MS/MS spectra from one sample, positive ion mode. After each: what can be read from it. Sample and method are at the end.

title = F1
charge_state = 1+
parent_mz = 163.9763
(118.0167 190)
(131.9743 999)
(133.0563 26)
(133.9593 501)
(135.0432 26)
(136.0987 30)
Reads as inorganic or metal-containing ion. (p = 0.80). Observed at 17.6 min.

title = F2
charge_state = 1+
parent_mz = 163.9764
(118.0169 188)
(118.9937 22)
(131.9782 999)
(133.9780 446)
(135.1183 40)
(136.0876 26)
Reads as inorganic or metal-containing ion. This scan alone may not settle the call. (p = 0.71). Observed at 17.6 min.

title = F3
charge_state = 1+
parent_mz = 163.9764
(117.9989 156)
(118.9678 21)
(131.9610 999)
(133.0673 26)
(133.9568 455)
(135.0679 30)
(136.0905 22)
Reads as inorganic or metal-containing ion. This scan alone may not settle the call. (p = 0.68). Observed at 17.6 min.

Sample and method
Organism: Homo sapiens
Instrument: LTQ Orbitrap Velos (Thermo Scientific)
Material: maternal plasma
Data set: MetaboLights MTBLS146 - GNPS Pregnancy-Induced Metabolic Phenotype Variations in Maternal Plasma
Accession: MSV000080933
